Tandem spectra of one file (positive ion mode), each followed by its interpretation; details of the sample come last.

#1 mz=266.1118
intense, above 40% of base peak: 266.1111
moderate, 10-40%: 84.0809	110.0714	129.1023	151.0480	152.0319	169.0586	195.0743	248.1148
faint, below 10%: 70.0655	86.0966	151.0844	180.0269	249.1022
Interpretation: Best ion formula, uncertain: C10H17N3NaO4+. (p = 0.59). RT 0.7 min.
Peaks:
- 70.0655 = C4H8N+
- 84.0809 = C5H10N+
- 86.0966 = C5H12N+
- 110.0714 = C5H8N3+
- 129.1023 = C6H13N2O+
- 151.0480 = C5H8N2NaO2+
- 151.0844 = C6H12N2NaO+
- 152.0319 = C5H7NNaO3+
- 169.0586 = C5H10N2NaO3+ loss of C5H7NO
- 180.0269 = C6H7NNaO4+ loss of C4H10N2
- 195.0743 = C7H12N2NaO3+ loss of C3H5NO
- 266.1111 = C10H17N3NaO4+ (precursor)

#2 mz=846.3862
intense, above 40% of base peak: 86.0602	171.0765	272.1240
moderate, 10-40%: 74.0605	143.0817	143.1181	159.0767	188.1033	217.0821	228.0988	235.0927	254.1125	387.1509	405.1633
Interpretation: Best ion formula, uncertain: C34H56N9O16+. (p = 0.79). RT 1.9 min.
Peaks:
- 74.0605 = C3H8NO+
- 86.0602 = C4H8NO+
- 143.0817 = C6H11N2O2+
- 143.1181 = C7H15N2O+
- 159.0767 = C6H11N2O3+
- 171.0765 = C7H11N2O3+
- 188.1033 = C7H14N3O3+
- 217.0821 = C8H13N2O5+
- 235.0927 = C8H15N2O6+
- 254.1125 = C9H14N6O3+•
- 272.1240 = C11H18N3O5+

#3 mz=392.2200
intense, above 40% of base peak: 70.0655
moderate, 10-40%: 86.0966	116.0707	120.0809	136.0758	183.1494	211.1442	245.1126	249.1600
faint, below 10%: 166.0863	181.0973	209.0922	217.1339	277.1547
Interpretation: [M+H]+ of C20H29N3O5; a weak lead is Pro-Leu-Tyr, CC(C)CC(NC(=O)C1CCCN1)C(=O)NC(Cc1ccc(O)cc1)C(=O)O or something close to it. (p = 0.52). RT 2.9 min.
Candidates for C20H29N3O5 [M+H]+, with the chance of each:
- Pro-Ile-Tyr, CCC(C)C(NC(=O)C1CCCN1)C(=O)NC(Cc1ccc(O)cc1)C(=O)O, p=0.25
- Pro-Leu-Tyr, CC(C)CC(NC(=O)C1CCCN1)C(=O)NC(Cc1ccc(O)cc1)C(=O)O, p=0.06
- none of these, p=0.69
Peaks:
- 70.0655 = C4H8N+
- 86.0966 = C5H12N+
- 116.0707 = C5H10NO2+
- 120.0809 = C8H10N+
- 136.0758 = C8H10NO+
- 166.0863 = C9H12NO2+
- 183.1494 = C10H19N2O+
- 211.1442 = C11H19N2O2+
- 217.1339 = C13H17N2O+
- 245.1126 = C10H17N2O5+
- 249.1600 = C14H21N2O2+

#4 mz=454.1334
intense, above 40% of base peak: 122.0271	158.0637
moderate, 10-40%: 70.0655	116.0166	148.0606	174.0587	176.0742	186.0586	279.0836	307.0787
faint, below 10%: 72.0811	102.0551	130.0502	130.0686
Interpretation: Tentative formulas, best first: C24H24NO6S+ 0.18. By mass alone: 148.0606 C5H10NO4+, 130.0502 C5H8NO3+, 102.0551 C4H8NO2+, 72.0811 C4H10N+, 70.0655 C4H8N+. RT 2.0 min.

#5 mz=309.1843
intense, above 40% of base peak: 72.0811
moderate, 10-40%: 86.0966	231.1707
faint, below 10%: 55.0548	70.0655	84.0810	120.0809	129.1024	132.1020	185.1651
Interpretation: Tentative formulas, best first: C13H29N2O4S+ 0.68. The first would be C13H28N2O4S as [M+H]+. Assuming C13H29N2O4S+: fragments: 231.1707 C11H23N2O3+, 132.1020 C6H14NO2+, 86.0966 C5H12N+, 72.0811 C4H10N+, 70.0655 C4H8N+. RT 1.2 min.

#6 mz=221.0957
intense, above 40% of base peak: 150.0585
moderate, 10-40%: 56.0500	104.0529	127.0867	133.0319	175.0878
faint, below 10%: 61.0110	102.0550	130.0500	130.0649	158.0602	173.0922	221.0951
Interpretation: [M+H]+ of C8H16N2O3S; probably Alanyl-methionine, CSCCC(NC(=O)C(C)N)C(=O)O or a near isomer. (p = 0.74). RT 0.8 min.
Candidates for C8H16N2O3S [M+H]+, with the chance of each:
- Alanyl-methionine, CSCCC(NC(=O)C(C)N)C(=O)O, p=0.74
- none of these, p=0.26
Peaks:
- 56.0500 = C3H6N+
- 104.0529 = C4H10NS+
- 127.0867 = C6H11N2O+ loss of C2H6O2S
- 130.0500 = C5H8NO3+ loss of C3H9NS
- 133.0319 = C5H9O2S+ loss of C3H8N2O
- 150.0585 = C5H12NO2S+ loss of C3H5NO
- 173.0922 = C7H13N2O3+ loss of CH4S
- 221.0951 = C8H17N2O3S+ (precursor)

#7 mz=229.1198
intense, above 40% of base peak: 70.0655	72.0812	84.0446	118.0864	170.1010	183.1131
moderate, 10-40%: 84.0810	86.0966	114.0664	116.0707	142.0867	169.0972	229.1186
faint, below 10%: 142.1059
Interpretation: Mass differences fit CH2O2 to 183.1131. By mass alone: 169.0972 C8H13N2O2+, 142.0867 C7H12NO2+, 118.0864 C5H12NO2+, 116.0707 C5H10NO2+, 86.0966 C5H12N+, 84.0810 C5H10N+, 84.0446 C4H6NO+, 72.0812 C4H10N+, 70.0655 C4H8N+. Often a marker: 86.0966 (leucine or isoleucine immonium), 84.0810 (lysine or pipecolate immonium), 84.0446 (glutamate or glutamine fragment); isomers are possible. RT 0.7 min.

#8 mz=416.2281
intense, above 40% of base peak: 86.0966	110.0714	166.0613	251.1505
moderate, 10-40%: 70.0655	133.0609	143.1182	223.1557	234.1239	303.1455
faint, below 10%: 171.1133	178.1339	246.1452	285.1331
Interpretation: [M+H]+ of C21H29N5O4; a weak lead is CCC(C)C(N)C(=O)NC(Cc1cnc[nH]1)C(=O)NC(Cc1ccccc1)C(=O)O or something close to it. Likely class: Polypeptides. (p = 0.52). RT 2.6 min.
Candidates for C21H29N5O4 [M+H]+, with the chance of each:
- CCC(C)C(N)C(=O)NC(Cc1cnc[nH]1)C(=O)NC(Cc1ccccc1)C(=O)O, p=0.19
- CC(C)CC(N)C(=O)NC(Cc1cnc[nH]1)C(=O)NC(Cc1ccccc1)C(=O)O, p=0.04
- none of these, p=0.77
Peaks:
- 70.0655 = C4H8N+
- 86.0966 = C5H12N+
- 110.0714 = C5H8N3+
- 133.0609 = C4H9N2O3+
- 143.1182 = C7H15N2O+
- 166.0613 = C7H8N3O2+
- 171.1133 = C8H15N2O2+
- 178.1339 = C10H16N3+
- 223.1557 = C11H19N4O+
- 234.1239 = C12H16N3O2+
- 246.1452 = C10H20N3O4+
- 251.1505 = C12H19N4O2+
- 303.1455 = C15H19N4O3+

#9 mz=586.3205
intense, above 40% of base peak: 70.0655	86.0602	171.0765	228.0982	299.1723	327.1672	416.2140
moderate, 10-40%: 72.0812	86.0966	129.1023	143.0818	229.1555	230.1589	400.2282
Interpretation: By mass alone: 171.0765 C7H11N2O3+, 143.0818 C6H11N2O2+, 129.1023 C6H13N2O+, 86.0966 C5H12N+, 86.0602 C4H8NO+, 72.0812 C4H10N+, 70.0655 C4H8N+. Often a marker: 86.0966 (leucine or isoleucine immonium), 70.0655 (proline immonium); isomers are possible. RT 2.6 min.

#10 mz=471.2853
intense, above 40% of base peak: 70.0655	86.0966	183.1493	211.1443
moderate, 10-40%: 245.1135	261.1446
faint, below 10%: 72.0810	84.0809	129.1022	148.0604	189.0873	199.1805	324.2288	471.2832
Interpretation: Tentative formulas, best first: C27H39N2O5+ 0.43. By mass alone: 148.0604 C5H10NO4+, 86.0966 C5H12N+, 72.0810 C4H10N+, 70.0655 C4H8N+. Often a marker: 86.0966 (leucine or isoleucine immonium), 70.0655 (proline immonium); isomers are possible. RT 3.3 min.

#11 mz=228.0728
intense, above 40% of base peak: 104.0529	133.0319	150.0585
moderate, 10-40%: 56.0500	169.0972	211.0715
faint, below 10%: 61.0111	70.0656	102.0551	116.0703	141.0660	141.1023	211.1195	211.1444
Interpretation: Tentative formulas, best first: C7H18NO3S2+ 0.17. By mass alone: 102.0551 C4H8NO2+. RT 0.8 min.

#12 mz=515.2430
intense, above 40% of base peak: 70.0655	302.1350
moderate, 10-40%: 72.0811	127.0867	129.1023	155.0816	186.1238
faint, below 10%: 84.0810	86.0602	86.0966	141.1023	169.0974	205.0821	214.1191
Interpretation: By mass alone: 155.0816 C7H11N2O2+, 141.1023 C7H13N2O+, 129.1023 C6H13N2O+, 127.0867 C6H11N2O+, 86.0966 C5H12N+, 84.0810 C5H10N+, 72.0811 C4H10N+, 70.0655 C4H8N+. Often a marker: 70.0655 (proline immonium); isomers are possible. RT 1.2 min.

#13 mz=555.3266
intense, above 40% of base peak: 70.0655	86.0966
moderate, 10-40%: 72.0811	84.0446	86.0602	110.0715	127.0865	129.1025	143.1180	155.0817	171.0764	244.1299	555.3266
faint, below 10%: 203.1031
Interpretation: By mass alone: 171.0764 C7H11N2O3+, 155.0817 C7H11N2O2+, 143.1180 C7H15N2O+, 129.1025 C6H13N2O+, 127.0865 C6H11N2O+, 110.0715 C5H8N3+, 86.0966 C5H12N+, 86.0602 C4H8NO+, 84.0446 C4H6NO+, 72.0811 C4H10N+, 70.0655 C4H8N+. Often a marker: 86.0966 (leucine or isoleucine immonium), 70.0655 (proline immonium); isomers are possible. RT 3.4 min.

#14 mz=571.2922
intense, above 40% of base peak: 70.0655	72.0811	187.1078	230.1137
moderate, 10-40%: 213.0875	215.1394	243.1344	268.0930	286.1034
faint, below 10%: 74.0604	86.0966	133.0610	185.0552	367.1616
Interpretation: Tentative formulas, best first: C33H39N4O5+ 0.12. By mass alone: 86.0966 C5H12N+, 74.0604 C3H8NO+, 72.0811 C4H10N+, 70.0655 C4H8N+. Often a marker: 70.0655 (proline immonium); isomers are possible. RT 2.4 min.

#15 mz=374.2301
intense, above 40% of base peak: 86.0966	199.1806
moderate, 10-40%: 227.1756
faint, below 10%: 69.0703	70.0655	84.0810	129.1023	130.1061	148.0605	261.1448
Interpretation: [M+H]+ of C17H31N3O6; a weak lead is Ile-Ile-Glu, CCC(C)C(N)C(=O)NC(C(=O)NC(CCC(=O)O)C(=O)O)C(C)CC or something close to it. (p = 0.51). RT 1.4 min.
Candidates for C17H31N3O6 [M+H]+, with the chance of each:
- Ile-Ile-Glu, CCC(C)C(N)C(=O)NC(C(=O)NC(CCC(=O)O)C(=O)O)C(C)CC, p=0.17
- Leu-Leu-Glu, CC(C)CC(N)C(=O)NC(CC(C)C)C(=O)NC(CCC(=O)O)C(=O)O, p=0.10
- Ile-Leu-Glu, CCC(C)C(N)C(=O)NC(CC(C)C)C(=O)NC(CCC(=O)O)C(=O)O, p=0.07
- Leu-Ile-Glu, CCC(C)C(NC(=O)C(N)CC(C)C)C(=O)NC(CCC(=O)O)C(=O)O, p=0.05
- none of these, p=0.61
Peaks:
- 86.0966 = C5H12N+
- 129.1023 = C6H13N2O+
- 148.0605 = C5H10NO4+
- 199.1806 = C11H23N2O+
- 227.1756 = C12H23N2O2+
- 261.1448 = C11H21N2O5+

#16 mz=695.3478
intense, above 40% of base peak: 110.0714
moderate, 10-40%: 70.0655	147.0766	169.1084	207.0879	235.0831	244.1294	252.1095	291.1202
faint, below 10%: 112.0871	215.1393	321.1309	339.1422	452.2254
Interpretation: Ion C29H47N10O10+, likely [M+H]+ of C29H46N10O10; structure open. (p = 0.72). RT 1.0 min.
Peaks:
- 70.0655 = C4H8N+
- 110.0714 = C5H8N3+
- 112.0871 = C5H10N3+
- 147.0766 = C5H11N2O3+
- 169.1084 = C7H13N4O+
- 207.0879 = C9H11N4O2+
- 215.1393 = C10H19N2O3+
- 235.0831 = C10H11N4O3+
- 244.1294 = C10H18N3O4+
- 252.1095 = C10H14N5O3+
- 291.1202 = C12H15N6O3+
- 321.1309 = C13H17N6O4+

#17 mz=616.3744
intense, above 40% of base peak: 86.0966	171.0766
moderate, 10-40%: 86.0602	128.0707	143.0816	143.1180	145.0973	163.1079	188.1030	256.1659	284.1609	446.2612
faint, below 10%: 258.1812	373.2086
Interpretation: By mass alone: 171.0766 C7H11N2O3+, 163.1079 C6H15N2O3+, 145.0973 C6H13N2O2+, 143.1180 C7H15N2O+, 143.0816 C6H11N2O2+, 128.0707 C6H10NO2+, 86.0966 C5H12N+, 86.0602 C4H8NO+. Often a marker: 86.0966 (leucine or isoleucine immonium); isomers are possible. RT 2.2 min.

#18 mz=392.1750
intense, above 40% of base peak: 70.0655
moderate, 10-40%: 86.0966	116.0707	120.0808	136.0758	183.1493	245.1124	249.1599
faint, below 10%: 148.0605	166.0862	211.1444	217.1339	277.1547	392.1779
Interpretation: By mass alone: 136.0758 C8H10NO+, 120.0808 C8H10N+, 116.0707 C5H10NO2+, 86.0966 C5H12N+, 70.0655 C4H8N+. Often a marker: 136.0758 (tyrosine immonium), 120.0808 (phenylalanine immonium), 86.0966 (leucine or isoleucine immonium); isomers are possible. RT 2.8 min.

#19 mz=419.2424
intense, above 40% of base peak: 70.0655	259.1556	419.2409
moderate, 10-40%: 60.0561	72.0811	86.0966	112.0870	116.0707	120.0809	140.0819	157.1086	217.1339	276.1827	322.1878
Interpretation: [M+H]+ of C20H30N6O4; probably Arg-Phe-Pro, NC(N)=NCCCC(N)C(=O)NC(Cc1ccccc1)C(=O)N1CCCC1C(=O)O or a near isomer. (p = 0.73). RT 1.6 min.
Candidates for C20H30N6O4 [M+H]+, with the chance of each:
- Arg-Phe-Pro, NC(N)=NCCCC(N)C(=O)NC(Cc1ccccc1)C(=O)N1CCCC1C(=O)O, p=0.73
- none of these, p=0.27
Peaks:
- 70.0655 = C4H8N+
- 72.0811 = C4H10N+
- 86.0966 = C5H12N+
- 112.0870 = C5H10N3+
- 116.0707 = C5H10NO2+
- 120.0809 = C8H10N+
- 140.0819 = C6H10N3O+
- 157.1086 = C6H13N4O+
- 217.1339 = C13H17N2O+
- 259.1556 = C14H19N4O+
- 276.1827 = C14H22N5O+
- 322.1878 = C15H24N5O3+ loss of C5H7NO
- 419.2409 = C20H31N6O4+ (precursor)

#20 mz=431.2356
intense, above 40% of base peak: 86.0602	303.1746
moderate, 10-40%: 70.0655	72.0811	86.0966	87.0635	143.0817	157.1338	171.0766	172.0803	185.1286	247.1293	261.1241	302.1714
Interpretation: By mass alone: 171.0766 C7H11N2O3+, 157.1338 C8H17N2O+, 143.0817 C6H11N2O2+, 86.0966 C5H12N+, 86.0602 C4H8NO+, 72.0811 C4H10N+, 70.0655 C4H8N+. Often a marker: 86.0966 (leucine or isoleucine immonium), 70.0655 (proline immonium); isomers are possible. RT 1.4 min.

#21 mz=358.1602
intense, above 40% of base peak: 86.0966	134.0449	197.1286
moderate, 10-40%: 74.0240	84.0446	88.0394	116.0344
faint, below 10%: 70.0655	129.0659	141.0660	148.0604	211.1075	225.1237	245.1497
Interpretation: Ion C15H24N3O7+, likely [M+H]+ of C15H23N3O7; structure open. (p = 0.78). RT 2.9 min.
Peaks:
- 70.0655 = C4H8N+
- 74.0240 = C2H4NO2+
- 84.0446 = C4H6NO+
- 86.0966 = C5H12N+
- 88.0394 = C3H6NO2+
- 116.0344 = C4H6NO3+
- 129.0659 = C5H9N2O2+
- 134.0449 = C4H8NO4+
- 141.0660 = C6H9N2O2+
- 197.1286 = C10H17N2O2+
- 225.1237 = C11H17N2O3+

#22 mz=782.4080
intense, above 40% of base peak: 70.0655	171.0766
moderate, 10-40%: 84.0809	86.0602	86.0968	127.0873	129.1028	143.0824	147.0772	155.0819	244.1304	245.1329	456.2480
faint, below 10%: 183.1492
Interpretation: By mass alone: 171.0766 C7H11N2O3+, 155.0819 C7H11N2O2+, 129.1028 C6H13N2O+, 86.0968 C5H12N+, 86.0602 C4H8NO+, 84.0809 C5H10N+, 70.0655 C4H8N+. Often a marker: 86.0968 (leucine or isoleucine immonium), 84.0809 (lysine or pipecolate immonium), 70.0655 (proline immonium); isomers are possible. RT 3.4 min.

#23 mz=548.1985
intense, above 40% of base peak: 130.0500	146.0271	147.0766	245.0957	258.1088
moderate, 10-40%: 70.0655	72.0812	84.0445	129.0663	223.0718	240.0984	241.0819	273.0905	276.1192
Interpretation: By mass alone: 147.0766 C5H11N2O3+, 130.0500 C5H8NO3+, 129.0663 C5H9N2O2+, 84.0445 C4H6NO+, 72.0812 C4H10N+, 70.0655 C4H8N+. Often a marker: 84.0445 (glutamate or glutamine fragment), 70.0655 (proline immonium); isomers are possible. RT 2.7 min.

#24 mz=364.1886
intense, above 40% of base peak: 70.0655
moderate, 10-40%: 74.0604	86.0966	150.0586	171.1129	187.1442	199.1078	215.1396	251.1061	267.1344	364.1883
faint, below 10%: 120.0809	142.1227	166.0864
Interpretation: Best ion formula, uncertain: C15H30N3O5S+. (p = 0.60). RT 2.1 min.
Candidates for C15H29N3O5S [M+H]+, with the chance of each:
- Ile-Thr-Met, CCC(C)C(N)C(=O)NC(C(=O)NC(CCSC)C(=O)O)C(C)O, p=0.25
- Leu-Thr-Met, CSCCC(NC(=O)C(NC(=O)C(N)CC(C)C)C(C)O)C(=O)O, p=0.05
- none of these, p=0.70
Peaks:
- 70.0655 = C4H8N+
- 74.0604 = C3H8NO+
- 86.0966 = C5H12N+
- 120.0809 = C8H10N+
- 142.1227 = C8H16NO+
- 150.0586 = C5H12NO2S+
- 166.0864 = C9H12NO2+
- 171.1129 = C8H15N2O2+
- 187.1442 = C9H19N2O2+
- 199.1078 = C9H15N2O3+
- 215.1396 = C10H19N2O3+
- 251.1061 = C9H19N2O4S+
- 267.1344 = C13H19N2O4+ loss of C2H11NOS
- 364.1883 = C15H30N3O5S+ (precursor)

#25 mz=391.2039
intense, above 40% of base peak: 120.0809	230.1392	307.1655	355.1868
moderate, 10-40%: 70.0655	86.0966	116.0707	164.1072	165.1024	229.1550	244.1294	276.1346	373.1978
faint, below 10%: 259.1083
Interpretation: By mass alone: 165.1024 C9H13N2O+, 164.1072 C10H14NO+, 120.0809 C8H10N+, 116.0707 C5H10NO2+, 86.0966 C5H12N+, 70.0655 C4H8N+. Often a marker: 120.0809 (phenylalanine immonium), 70.0655 (proline immonium); isomers are possible. RT 1.6 min.

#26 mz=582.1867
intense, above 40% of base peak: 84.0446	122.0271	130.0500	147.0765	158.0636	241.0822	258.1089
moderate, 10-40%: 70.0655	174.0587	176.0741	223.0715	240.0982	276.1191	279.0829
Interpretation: Tentative formulas, best first: C24H32N5O10S+ 0.13. By mass alone: 147.0765 C5H11N2O3+, 130.0500 C5H8NO3+, 84.0446 C4H6NO+, 70.0655 C4H8N+. Often a marker: 84.0446 (glutamate or glutamine fragment), 70.0655 (proline immonium); isomers are possible. RT 2.0 min.

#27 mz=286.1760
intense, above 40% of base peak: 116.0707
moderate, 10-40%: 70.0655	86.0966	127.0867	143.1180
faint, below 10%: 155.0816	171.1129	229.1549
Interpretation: [M+H]+ of C13H23N3O4; a weak lead is Ala-Val-Pro, CC(N)C(=O)NC(C(=O)N1CCCC1C(=O)O)C(C)C or something close to it. (p = 0.50). RT 1.5 min.
Candidates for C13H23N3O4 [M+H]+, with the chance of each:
- Ala-Val-Pro, CC(N)C(=O)NC(C(=O)N1CCCC1C(=O)O)C(C)C, p=0.50
- Val-Ala-Pro, CC(NC(=O)C(N)C(C)C)C(=O)N1CCCC1C(=O)O, p=0.04
- CC(C)CC(N)C(=O)NCC(=O)N1CCCC1C(=O)O, p=0.04
- none of these, p=0.42
Peaks:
- 70.0655 = C4H8N+
- 86.0966 = C5H12N+
- 116.0707 = C5H10NO2+
- 127.0867 = C6H11N2O+
- 143.1180 = C7H15N2O+
- 155.0816 = C7H11N2O2+
- 171.1129 = C8H15N2O2+

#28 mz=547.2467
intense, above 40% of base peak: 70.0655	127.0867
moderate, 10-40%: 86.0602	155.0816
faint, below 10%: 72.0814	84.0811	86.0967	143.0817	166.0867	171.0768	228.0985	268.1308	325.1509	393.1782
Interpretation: Tentative formulas, best first: C19H39N4O14+ 0.34. By mass alone: 171.0768 C7H11N2O3+, 155.0816 C7H11N2O2+, 127.0867 C6H11N2O+, 86.0967 C5H12N+, 86.0602 C4H8NO+, 70.0655 C4H8N+. Often a marker: 70.0655 (proline immonium); isomers are possible. RT 2.6 min.

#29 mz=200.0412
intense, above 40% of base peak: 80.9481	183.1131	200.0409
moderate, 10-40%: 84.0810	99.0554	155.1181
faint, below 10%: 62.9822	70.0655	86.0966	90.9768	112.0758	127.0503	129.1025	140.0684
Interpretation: By mass alone: 127.0503 C5H7N2O2+. RT 0.6 min.

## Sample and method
Species: Bacteroides thetaiotaomicron
Mass spectrometer: Q Exactive
Preparation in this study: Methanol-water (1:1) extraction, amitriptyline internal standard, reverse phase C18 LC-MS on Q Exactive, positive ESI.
Treatment: reference chemical mix
Extract: methanol-water (1:1)
Dose: 100 uL
Method: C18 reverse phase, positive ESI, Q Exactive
Strain: VPI-5482
Time: 6 h
Medium: diluted BHI
Material: culture supernatant
Setting: anaerobic
Study: Bacteroides thetaiotaomicron
